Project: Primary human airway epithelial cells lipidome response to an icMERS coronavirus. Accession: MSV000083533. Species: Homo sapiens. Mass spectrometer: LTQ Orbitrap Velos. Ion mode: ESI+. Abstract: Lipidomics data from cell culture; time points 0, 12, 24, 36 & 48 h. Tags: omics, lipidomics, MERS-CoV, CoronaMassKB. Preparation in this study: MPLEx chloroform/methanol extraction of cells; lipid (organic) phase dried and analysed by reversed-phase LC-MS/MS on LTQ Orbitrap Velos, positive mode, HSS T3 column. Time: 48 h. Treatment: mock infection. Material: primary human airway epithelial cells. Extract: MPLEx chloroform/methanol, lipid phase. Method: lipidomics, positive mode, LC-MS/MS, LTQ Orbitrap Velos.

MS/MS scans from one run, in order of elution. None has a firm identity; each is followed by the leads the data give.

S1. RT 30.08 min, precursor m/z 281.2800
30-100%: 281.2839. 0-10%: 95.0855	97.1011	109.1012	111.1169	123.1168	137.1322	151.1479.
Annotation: No annotation.

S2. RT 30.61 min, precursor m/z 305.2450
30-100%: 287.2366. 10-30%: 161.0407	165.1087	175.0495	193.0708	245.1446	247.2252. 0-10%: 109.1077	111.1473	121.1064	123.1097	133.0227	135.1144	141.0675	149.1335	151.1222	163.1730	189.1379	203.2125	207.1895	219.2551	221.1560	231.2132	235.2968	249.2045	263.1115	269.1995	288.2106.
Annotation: Composition C18H34NaO2+; not identified further. Another ion of the same compound would help confirm this.

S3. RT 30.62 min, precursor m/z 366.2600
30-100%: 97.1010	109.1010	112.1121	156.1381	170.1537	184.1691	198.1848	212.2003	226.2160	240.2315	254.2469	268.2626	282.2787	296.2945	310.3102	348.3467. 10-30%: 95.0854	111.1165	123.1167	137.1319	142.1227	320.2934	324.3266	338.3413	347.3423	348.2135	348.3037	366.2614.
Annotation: By mass alone: 156.1381 C9H18NO+, 142.1227 C8H16NO+, 137.1319 C10H17+, 123.1167 C9H15+, 112.1121 C7H14N+, 111.1165 C8H15+, 109.1010 C8H13+, 97.1010 C7H13+, 95.0854 C7H11+.

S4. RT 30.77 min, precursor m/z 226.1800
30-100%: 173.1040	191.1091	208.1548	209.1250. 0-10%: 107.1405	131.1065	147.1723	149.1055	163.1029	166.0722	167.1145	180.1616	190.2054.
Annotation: Composition C13H24NO2+; not identified further. This scan alone may not settle the call. Some main peaks are unassigned, so the spectrum may be mixed.

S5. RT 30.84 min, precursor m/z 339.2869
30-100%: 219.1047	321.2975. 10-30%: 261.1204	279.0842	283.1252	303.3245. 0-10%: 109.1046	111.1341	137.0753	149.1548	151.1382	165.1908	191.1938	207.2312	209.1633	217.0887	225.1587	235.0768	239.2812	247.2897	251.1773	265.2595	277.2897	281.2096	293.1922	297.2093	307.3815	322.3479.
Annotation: Ion formula probably C19H40NaO3+. Another ion of the same compound would help confirm this. Some main peaks are unassigned, so the spectrum may be mixed.

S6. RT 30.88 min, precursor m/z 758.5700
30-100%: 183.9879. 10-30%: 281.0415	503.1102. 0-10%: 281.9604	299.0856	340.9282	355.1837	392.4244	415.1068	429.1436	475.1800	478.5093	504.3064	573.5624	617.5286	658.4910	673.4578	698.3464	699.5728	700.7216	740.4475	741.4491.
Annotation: Ion formula probably C42H81NO8P+.

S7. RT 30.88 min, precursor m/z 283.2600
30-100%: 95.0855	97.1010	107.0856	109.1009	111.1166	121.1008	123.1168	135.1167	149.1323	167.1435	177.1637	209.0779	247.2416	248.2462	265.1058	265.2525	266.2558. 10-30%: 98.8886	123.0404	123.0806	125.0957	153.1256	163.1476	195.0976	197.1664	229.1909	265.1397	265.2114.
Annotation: Unassigned.

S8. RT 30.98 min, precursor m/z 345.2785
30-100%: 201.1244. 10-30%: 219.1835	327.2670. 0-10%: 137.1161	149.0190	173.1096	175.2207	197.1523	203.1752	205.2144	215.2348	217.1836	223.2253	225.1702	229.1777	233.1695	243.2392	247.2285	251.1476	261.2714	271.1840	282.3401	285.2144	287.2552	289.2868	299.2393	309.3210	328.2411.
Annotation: Ion formula probably C23H37O2+. Some main peaks are unassigned, so the spectrum may be mixed.

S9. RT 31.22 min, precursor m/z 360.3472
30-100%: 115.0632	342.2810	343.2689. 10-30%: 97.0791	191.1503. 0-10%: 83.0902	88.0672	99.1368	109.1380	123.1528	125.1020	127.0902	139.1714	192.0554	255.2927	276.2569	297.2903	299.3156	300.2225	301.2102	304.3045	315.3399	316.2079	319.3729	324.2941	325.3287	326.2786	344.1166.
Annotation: Ion formula probably C21H46NO3+.

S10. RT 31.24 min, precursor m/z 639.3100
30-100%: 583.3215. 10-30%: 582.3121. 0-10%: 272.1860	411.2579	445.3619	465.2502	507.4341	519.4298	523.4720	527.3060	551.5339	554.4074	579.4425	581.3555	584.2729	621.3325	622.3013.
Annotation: Ion formula probably C44H39N4O+. This scan alone may not settle the call. Some main peaks are unassigned, so the spectrum may be mixed.

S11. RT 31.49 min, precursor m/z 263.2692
30-100%: 132.1381 [C7H18NO+ (loss of C7H17NO)]. 0-10%: 95.0855	104.9922	109.1011	121.1008	123.1165	137.1323	146.1538	164.9208	165.0697	175.1117	183.0797	245.2252.
Annotation: Ion formula probably C14H35N2O2+. Confidence 0.74.

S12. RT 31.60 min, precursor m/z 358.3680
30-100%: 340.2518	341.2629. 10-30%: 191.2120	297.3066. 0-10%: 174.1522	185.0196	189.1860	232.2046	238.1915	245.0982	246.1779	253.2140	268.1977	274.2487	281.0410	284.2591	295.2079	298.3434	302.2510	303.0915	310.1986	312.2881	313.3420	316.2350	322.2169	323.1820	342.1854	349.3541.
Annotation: Ion formula probably C22H48NO2+.

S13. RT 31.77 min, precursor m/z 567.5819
30-100%: 284.2944 [C18H38NO+]. 10-30%: 117.0698 [C9H9+]. 0-10%: 91.0542	123.0412	131.0854 [C10H11+]	178.1237	223.0966	237.7655	267.1211	340.3545	356.3811	429.3195	455.1956	511.2567	524.5629	558.7828.
Annotation: Ion formula probably C36H75N2O2+. Confidence 0.79.

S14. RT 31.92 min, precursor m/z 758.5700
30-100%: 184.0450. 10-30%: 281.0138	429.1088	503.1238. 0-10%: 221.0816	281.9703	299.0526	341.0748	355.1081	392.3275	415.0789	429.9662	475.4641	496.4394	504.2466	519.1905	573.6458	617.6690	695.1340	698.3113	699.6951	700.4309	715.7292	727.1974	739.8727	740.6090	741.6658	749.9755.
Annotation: Ion formula probably C42H81NO8P+.

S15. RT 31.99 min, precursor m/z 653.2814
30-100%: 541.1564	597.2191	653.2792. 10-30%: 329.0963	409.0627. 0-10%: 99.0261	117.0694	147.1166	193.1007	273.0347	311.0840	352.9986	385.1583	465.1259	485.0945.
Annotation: Mass differences fit C4H8 to 597.2191. Candidate ion formulas, none certain: C29H49O14S+ 0.69; C32H45O14+ 0.30. If right, neutral C29H48O14S, [M+H]+. Under C29H49O14S+: assigned ions: 597.2191 C25H41O14S+, 541.1564 C21H33O14S+, 485.0945 C17H25O14S+, 329.0963 C25H13O+.
